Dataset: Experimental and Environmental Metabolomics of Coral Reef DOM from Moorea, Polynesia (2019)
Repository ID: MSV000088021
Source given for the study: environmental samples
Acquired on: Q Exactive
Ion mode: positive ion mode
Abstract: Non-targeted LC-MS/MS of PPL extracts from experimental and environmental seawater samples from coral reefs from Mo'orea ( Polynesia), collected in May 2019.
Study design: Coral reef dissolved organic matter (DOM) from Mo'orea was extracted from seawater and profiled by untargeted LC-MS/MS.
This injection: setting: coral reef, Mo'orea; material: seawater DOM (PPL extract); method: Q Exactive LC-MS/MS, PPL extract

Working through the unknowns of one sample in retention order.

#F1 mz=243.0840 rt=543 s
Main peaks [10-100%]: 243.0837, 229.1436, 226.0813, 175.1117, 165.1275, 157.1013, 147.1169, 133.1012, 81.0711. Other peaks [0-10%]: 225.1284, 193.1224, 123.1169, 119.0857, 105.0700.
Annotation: Ion formula C15H15OS+; adduct and structure open. A better scan would help confirm this.

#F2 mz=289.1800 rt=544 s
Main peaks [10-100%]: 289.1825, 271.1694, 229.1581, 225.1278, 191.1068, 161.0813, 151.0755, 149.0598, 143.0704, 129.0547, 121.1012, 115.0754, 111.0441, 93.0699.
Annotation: Mass differences fit H2O to 271.1694, C2H4O2 to 229.1581. Fragments with one fitting formula: 151.0755 C9H11O2+, 143.0704 C7H11O3+, 129.0547 C6H9O3+, 121.1012 C9H13+, 115.0754 C6H11O2+, 111.0441 C6H7O2+, 93.0699 C7H9+. No confident formula. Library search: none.

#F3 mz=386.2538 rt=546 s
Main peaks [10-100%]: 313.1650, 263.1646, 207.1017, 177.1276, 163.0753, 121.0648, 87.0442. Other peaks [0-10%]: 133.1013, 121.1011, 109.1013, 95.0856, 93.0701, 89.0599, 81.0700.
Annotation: Likely Cc1cc(CCC(=O)OCCOCCOCCO)cc(C(C)(C)C)c1O (C20H32O6, [M+NH4]+). Class: Benzene and substituted derivatives.
Ranked candidates for C20H32O6 [M+NH4]+: 78% Cc1cc(CCC(=O)OCCOCCOCCO)cc(C(C)(C)C)c1O | 22% something else
Peak assignments: 87.0442 = C4H7O2+ | 93.0701 = C7H9+ | 95.0856 = C7H11+ | 109.1013 = C8H13+ | 121.0648 = C8H9O+ | 121.1011 = C9H13+ | 133.1013 = C10H13+ | 163.0753 = C10H11O2+ | 177.1276 = C12H17O+ (*Cc1cc(C)c(O)c(C(C)(C)C)c1) | 207.1017 = C12H15O3+ | 313.1650 = C16H25O6+ (*c1cc(CCC(=O)OCCOCCOCCO)cc(C)c1O)

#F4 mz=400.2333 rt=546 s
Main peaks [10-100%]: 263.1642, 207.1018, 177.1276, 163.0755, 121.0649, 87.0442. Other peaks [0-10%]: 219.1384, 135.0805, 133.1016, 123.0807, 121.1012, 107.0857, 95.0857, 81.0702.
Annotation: Ion C20H34NO7+, likely [M+NH4]+ of C20H30O7; structure open. Class: Benzene and substituted derivatives.
Ranked candidates for C20H30O7 [M+NH4]+: 10% Cc1cc(CCC(=O)OCCOCCOCC(=O)O)cc(C(C)(C)C)c1O (in silico) | 90% something else
Peak assignments: 87.0442 = C4H7O2+ | 95.0857 = C7H11+ | 121.0649 = C8H9O+ | 163.0755 = C10H11O2+ | 177.1276 = C12H17O+ | 207.1018 = C12H15O3+ | 219.1384 = C14H19O2+ | 263.1642 = C16H23O3+

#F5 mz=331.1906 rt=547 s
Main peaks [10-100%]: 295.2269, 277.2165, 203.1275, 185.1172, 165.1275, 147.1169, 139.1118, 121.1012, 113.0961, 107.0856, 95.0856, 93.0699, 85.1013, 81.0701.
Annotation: Ion formula C20H27O4+; adduct and structure open.
Peak assignments: 81.0701 = C6H9+ | 85.1013 = C6H13+ | 93.0699 = C7H9+ | 95.0856 = C7H11+ | 107.0856 = C8H11+ | 113.0961 = C7H13O+ | 121.1012 = C9H13+ | 139.1118 = C9H15O+ | 147.1169 = C11H15+ | 165.1275 = C11H17O+ | 185.1172 = C10H17O3+ | 203.1275 = C10H19O4+

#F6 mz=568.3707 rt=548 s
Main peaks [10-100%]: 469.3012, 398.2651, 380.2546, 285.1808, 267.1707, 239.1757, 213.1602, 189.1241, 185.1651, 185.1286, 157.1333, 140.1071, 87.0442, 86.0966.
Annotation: Best ion formula, uncertain: C28H50N5O7+.
Ranked candidates for C28H49N5O7 [M+H]+: 12% Nodupetide, CCC(C)C1CC(=O)NCC(=O)NC(C(C)C)C(=O)NC(CC(C)C)C(=O)NC(C)C(=O)NC(C(C)C)C(=O)O1 | 6% Isariin C, CCCCCCC1CC(=O)NCC(=O)NC(C(C)C)C(=O)NC(CC(C)C)C(=O)NC(C)C(=O)NC(C)C(=O)O1 | 3% CCCCC1CC(=O)NCC(=O)NC(C(C)C)C(=O)NC(CC(C)C)C(=O)NC(C)C(=O)NC(C(C)C)C(=O)O1 | 79% something else
Peak assignments: 86.0966 = C5H12N+ | 87.0442 = C4H7O2+ | 140.1071 = C8H14NO+ | 157.1333 = C8H17N2O+ | 185.1286 = C9H17N2O2+ | 185.1651 = C10H21N2O+ | 189.1241 = C8H17N2O3+ | 213.1602 = C11H21N2O2+ | 239.1757 = C13H23N2O2+ | 267.1707 = C14H23N2O3+ | 285.1808 = C14H25N2O4+ | 380.2546 = C20H34N3O4+ | 398.2651 = C20H36N3O5+ | 469.3012 = C23H41N4O6+

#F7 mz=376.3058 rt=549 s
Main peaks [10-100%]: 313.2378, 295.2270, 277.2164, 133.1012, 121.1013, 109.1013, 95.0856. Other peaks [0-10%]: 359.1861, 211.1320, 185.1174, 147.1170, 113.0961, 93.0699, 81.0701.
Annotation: Ion C20H42NO5+, likely [M+NH4]+ of C20H38O5; structure open.
Peak assignments: 81.0701 = C6H9+ | 93.0699 = C7H9+ | 95.0856 = C7H11+ | 109.1013 = C8H13+ | 113.0961 = C7H13O+ | 121.1013 = C9H13+ | 133.1012 = C10H13+ | 147.1170 = C11H15+ | 185.1174 = C10H17O3+ | 277.2164 = C18H29O2+ | 295.2270 = C18H31O3+ | 313.2378 = C18H33O4+

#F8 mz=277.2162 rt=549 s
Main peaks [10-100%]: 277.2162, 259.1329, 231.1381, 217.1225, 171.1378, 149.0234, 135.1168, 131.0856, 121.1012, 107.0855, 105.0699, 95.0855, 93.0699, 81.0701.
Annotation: Ion formula C18H29O2+; adduct and structure open.
Peak assignments: 81.0701 = C6H9+ | 93.0699 = C7H9+ | 95.0855 = C7H11+ | 105.0699 = C8H9+ | 107.0855 = C8H11+ | 121.1012 = C9H13+ | 131.0856 = C10H11+ | 135.1168 = C10H15+ | 171.1378 = C10H19O2+ | 277.2162 = C18H29O2+ (precursor)

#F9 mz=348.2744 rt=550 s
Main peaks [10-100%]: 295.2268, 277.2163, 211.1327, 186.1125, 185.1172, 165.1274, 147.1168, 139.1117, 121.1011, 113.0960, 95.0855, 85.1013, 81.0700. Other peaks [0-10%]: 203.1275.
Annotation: A weak lead: FA 18:1;O3, C18H34O5, [M+NH4]+.
Peak assignments: 81.0700 = C6H9+ | 85.1013 = C6H13+ | 95.0855 = C7H11+ | 113.0960 = C7H13O+ | 121.1011 = C9H13+ | 139.1117 = C9H15O+ | 147.1168 = C11H15+ | 165.1274 = C11H17O+ | 185.1172 = C10H17O3+ | 186.1125 = C9H16NO3+ | 203.1275 = C10H19O4+ | 277.2163 = C18H29O2+ | 295.2268 = C18H31O3+

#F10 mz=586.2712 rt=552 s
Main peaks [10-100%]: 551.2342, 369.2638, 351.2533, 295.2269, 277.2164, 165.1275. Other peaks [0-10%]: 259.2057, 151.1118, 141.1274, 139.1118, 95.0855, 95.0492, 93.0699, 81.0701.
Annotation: Mass differences fit H2O + NH3 to 551.2342. Ranked ion formulas (unconfirmed): C24H44NO15+ (score 0.79, explains 100%). Top candidate: [M+NH4]+ of C24H40O15. Under C24H44NO15+: fragments: 551.2342 C24H39O14+, 369.2638 C21H37O5+, 351.2533 C21H35O4+, 295.2269 C18H31O3+, 277.2164 C18H29O2+, 259.2057 C18H27O+, 165.1275 C11H17O+, 151.1118 C10H15O+, 141.1274 C9H17O+, 139.1118 C9H15O+, 95.0855 C7H11+, 95.0492 C6H7O+, 93.0699 C7H9+, 81.0701 C6H9+. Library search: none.

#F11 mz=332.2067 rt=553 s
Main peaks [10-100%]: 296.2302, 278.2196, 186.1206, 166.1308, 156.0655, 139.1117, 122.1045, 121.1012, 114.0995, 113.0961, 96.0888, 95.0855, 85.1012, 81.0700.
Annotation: Ion C16H30NO6+, likely [M+H]+ of C16H29NO6; structure open. Much of the strong signal is not assigned to this ion.

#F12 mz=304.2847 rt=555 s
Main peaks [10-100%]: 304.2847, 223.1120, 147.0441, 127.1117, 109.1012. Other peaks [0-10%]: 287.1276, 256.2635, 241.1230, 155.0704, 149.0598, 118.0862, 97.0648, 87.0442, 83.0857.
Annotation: Ion C17H38NO3+, likely [M+NH4]+ of C17H34O3; structure open.
Peak assignments: 109.1012 = C8H13+ | 127.1117 = C8H15O+ | 256.2635 = C16H34NO+ | 304.2847 = C17H38NO3+ (precursor)

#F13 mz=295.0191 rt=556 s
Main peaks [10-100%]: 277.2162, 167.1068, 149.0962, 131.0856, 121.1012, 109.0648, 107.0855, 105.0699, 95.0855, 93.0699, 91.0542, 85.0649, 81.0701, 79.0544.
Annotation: Fragments with one fitting formula: 93.0699 C7H9+, 91.0542 C7H7+, 85.0649 C5H9O+, 81.0701 C6H9+, 79.0544 C6H7+. No confident formula. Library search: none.

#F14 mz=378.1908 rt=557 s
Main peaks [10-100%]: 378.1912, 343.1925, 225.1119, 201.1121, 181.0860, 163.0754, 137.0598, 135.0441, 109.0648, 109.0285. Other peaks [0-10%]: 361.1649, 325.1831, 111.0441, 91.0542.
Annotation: Tentatively Dibenzo-18-crown-6, c1ccc2c(c1)OCCOCCOc1ccccc1OCCOCCO2 (C20H24O6, [M+NH4]+). Class: Organooxygen compounds.
Ranked candidates for C20H24O6 [M+NH4]+: 67% Dibenzo-18-crown-6, c1ccc2c(c1)OCCOCCOc1ccccc1OCCOCCO2 | 7% c1ccc2c(c1)OCCOCCOCCOc1ccccc1OCCO2 | 26% something else
Peak assignments: 91.0542 = C7H7+ | 109.0285 = C6H5O2+ | 109.0648 = C7H9O+ | 111.0441 = C6H7O2+ | 135.0441 = C8H7O2+ | 137.0598 = C8H9O2+ | 163.0754 = C10H11O2+ | 181.0860 = C10H13O3+ | 201.1121 = C10H17O4+ | 225.1119 = C12H17O4+ | 361.1649 = C20H25O6+ | 378.1912 = C20H28NO6+ (precursor)

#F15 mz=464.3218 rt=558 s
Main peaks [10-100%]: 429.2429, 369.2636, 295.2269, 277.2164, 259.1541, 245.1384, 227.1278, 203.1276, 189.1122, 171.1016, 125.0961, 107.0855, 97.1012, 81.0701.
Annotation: Fragments with one fitting formula: 171.1016 C9H15O3+, 125.0961 C8H13O+, 107.0855 C8H11+, 97.1012 C7H13+, 81.0701 C6H9+. Ranked ion formulas (unconfirmed): C23H46NO8+ (score 0.32, explains 77%). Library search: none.

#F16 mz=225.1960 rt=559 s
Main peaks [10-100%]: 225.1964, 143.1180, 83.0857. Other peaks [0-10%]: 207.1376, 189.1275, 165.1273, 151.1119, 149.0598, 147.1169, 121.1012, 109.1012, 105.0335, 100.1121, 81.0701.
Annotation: Ion C13H25N2O+, likely [M+H]+ of C13H24N2O; structure open.
Peak assignments: 83.0857 = C6H11+ | 100.1121 = C6H14N+ | 105.0335 = C7H5O+ | 143.1180 = C7H15N2O+ | 147.1169 = C11H15+ | 225.1964 = C13H25N2O+ (precursor)

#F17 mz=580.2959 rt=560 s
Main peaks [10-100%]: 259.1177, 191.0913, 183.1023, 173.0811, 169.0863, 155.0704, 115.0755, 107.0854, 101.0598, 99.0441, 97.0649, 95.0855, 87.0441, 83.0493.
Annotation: Ion C26H46NO13+, likely [M+NH4]+ of C26H42O13; structure open.
Peak assignments: 83.0493 = C5H7O+ | 87.0441 = C4H7O2+ | 95.0855 = C7H11+ | 97.0649 = C6H9O+ | 99.0441 = C5H7O2+ | 101.0598 = C5H9O2+ | 107.0854 = C8H11+ | 115.0755 = C6H11O2+ | 155.0704 = C8H11O3+ | 169.0863 = C9H13O3+ | 173.0811 = C8H13O4+ | 183.1023 = C10H15O3+ | 191.0913 = C8H15O5+ | 259.1177 = C12H19O6+

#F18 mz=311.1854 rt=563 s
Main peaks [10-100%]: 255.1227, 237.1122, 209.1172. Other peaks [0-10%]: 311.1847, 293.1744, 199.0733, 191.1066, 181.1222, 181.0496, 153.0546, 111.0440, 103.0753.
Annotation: Ion C17H27O5+, likely [M+H]+ of C17H26O5; structure open.
Peak assignments: 103.0753 = C5H11O2+ | 111.0440 = C6H7O2+ | 153.0546 = C8H9O3+ | 181.0496 = C9H9O4+ | 191.1066 = C12H15O2+ | 209.1172 = C12H17O3+ | 237.1122 = C13H17O4+ | 255.1227 = C13H19O5+ | 293.1744 = C17H25O4+ | 311.1847 = C17H27O5+ (precursor)

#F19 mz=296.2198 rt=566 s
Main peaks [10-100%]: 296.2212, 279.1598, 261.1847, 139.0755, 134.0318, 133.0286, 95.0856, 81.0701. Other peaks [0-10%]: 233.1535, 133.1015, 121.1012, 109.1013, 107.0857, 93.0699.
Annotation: Fragments with one fitting formula: 95.0856 C7H11+, 93.0699 C7H9+, 81.0701 C6H9+. No confident formula. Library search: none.

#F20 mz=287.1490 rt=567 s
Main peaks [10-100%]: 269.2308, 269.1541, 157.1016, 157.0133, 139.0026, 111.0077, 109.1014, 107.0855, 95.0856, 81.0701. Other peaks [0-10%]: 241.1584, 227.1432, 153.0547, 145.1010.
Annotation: Ion C14H23O6+, likely [M+H]+ of C14H22O6; structure open. A better scan would help confirm this.
Peak assignments: 81.0701 = C6H9+ | 95.0856 = C7H11+ | 107.0855 = C8H11+ | 109.1014 = C8H13+ | 111.0077 = C5H3O3+ | 145.1010 = C11H13+ | 153.0547 = C8H9O3+ | 157.0133 = C6H5O5+ | 157.1016 = C12H13+

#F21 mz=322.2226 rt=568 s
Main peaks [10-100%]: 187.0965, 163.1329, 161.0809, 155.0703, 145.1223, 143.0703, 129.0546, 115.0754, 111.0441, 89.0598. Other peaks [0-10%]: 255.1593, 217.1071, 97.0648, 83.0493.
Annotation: Ion formula C15H32NO6+; adduct and structure open.
Peak assignments: 83.0493 = C5H7O+ | 89.0598 = C4H9O2+ | 111.0441 = C6H7O2+ | 115.0754 = C6H11O2+ | 129.0546 = C6H9O3+ | 143.0703 = C7H11O3+ | 145.1223 = C8H17O2+ | 155.0703 = C8H11O3+ | 161.0809 = C7H13O4+ | 163.1329 = C8H19O3+

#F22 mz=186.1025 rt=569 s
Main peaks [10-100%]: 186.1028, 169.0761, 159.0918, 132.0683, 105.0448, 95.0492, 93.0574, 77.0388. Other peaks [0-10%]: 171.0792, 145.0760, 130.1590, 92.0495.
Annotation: Ion C11H12N3+, likely [M+H]+ of C11H11N3; structure open.
Peak assignments: 77.0388 = C6H5+ | 93.0574 = C6H7N+• | 105.0448 = C6H5N2+ | 132.0683 = C8H8N2+• | 145.0760 = C9H9N2+ | 159.0918 = C10H11N2+ | 169.0761 = C11H9N2+ | 186.1028 = C11H12N3+ (precursor)

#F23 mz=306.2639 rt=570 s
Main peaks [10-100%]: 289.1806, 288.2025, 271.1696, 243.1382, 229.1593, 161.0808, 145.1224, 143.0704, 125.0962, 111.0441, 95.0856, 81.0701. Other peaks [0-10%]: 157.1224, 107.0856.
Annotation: Best ion formula, uncertain: C16H36NO4+.
Peak assignments: 81.0701 = C6H9+ | 95.0856 = C7H11+ | 107.0856 = C8H11+ | 111.0441 = C6H7O2+ | 125.0962 = C8H13O+ | 143.0704 = C7H11O3+ | 145.1224 = C8H17O2+ | 157.1224 = C9H17O2+ | 161.0808 = C7H13O4+

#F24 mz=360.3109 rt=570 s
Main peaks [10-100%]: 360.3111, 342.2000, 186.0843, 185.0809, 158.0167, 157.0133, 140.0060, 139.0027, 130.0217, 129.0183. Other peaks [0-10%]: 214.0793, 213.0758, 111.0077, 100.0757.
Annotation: Best ion formula, uncertain: C20H42NO4+.

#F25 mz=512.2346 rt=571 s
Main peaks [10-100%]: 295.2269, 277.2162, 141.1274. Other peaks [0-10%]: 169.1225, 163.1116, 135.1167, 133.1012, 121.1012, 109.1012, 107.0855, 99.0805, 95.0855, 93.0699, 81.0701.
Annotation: Ranked ion formulas (unconfirmed): C21H38NO13+ (score 0.66, explains 100%); C22H42NO8S2+ (score 0.09, explains 100%). Top candidate: [M+NH4]+ of C21H34O13. Under C21H38NO13+: fragment formulas: 295.2269 C18H31O3+, 277.2162 C18H29O2+, 169.1225 C10H17O2+, 163.1116 C11H15O+, 141.1274 C9H17O+, 135.1167 C10H15+, 133.1012 C10H13+, 121.1012 C9H13+, 109.1012 C8H13+, 107.0855 C8H11+, 99.0805 C6H11O+, 95.0855 C7H11+, 93.0699 C7H9+, 81.0701 C6H9+. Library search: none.

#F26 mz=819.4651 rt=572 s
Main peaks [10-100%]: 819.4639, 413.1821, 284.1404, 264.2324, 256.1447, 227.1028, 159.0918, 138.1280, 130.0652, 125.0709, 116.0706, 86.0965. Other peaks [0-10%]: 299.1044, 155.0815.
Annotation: Fragments with one fitting formula: 159.0918 C10H11N2+, 155.0815 C7H11N2O2+, 138.1280 C9H16N+, 130.0652 C9H8N+, 125.0709 C6H9N2O+, 116.0706 C5H10NO2+, 86.0965 C5H12N+. No confident formula. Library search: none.

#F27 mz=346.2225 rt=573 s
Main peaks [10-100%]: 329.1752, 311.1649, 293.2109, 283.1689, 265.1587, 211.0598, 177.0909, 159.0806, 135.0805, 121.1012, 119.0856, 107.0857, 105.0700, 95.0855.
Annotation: Ion C17H32NO6+, likely [M+NH4]+ of C17H28O6; structure open. A better scan would help confirm this.
Peak assignments: 95.0855 = C7H11+ | 105.0700 = C8H9+ | 107.0857 = C8H11+ | 119.0856 = C9H11+ | 121.1012 = C9H13+ | 135.0805 = C9H11O+ | 159.0806 = C11H11O+ | 177.0909 = C11H13O2+

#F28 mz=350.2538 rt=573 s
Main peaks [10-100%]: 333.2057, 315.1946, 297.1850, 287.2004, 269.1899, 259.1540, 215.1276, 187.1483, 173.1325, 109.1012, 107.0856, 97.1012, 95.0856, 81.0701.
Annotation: Best ion formula, uncertain: C17H36NO6+. This ion alone may not settle the call. Much of the strong signal is not assigned to this ion.

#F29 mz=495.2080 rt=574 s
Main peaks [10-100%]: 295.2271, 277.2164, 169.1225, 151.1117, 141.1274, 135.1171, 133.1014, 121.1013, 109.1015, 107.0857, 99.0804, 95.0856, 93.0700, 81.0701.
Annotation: Ranked ion formulas (unconfirmed): C21H35O13+ (score 0.72, explains 100%); C22H39O8S2+ (score 0.09, explains 100%). Under C21H35O13+: peaks explained: 295.2271 C18H31O3+, 277.2164 C18H29O2+, 169.1225 C10H17O2+, 151.1117 C10H15O+, 141.1274 C9H17O+, 135.1171 C10H15+, 133.1014 C10H13+, 121.1013 C9H13+, 109.1015 C8H13+, 107.0857 C8H11+, 99.0804 C6H11O+, 95.0856 C7H11+, 93.0700 C7H9+, 81.0701 C6H9+. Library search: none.
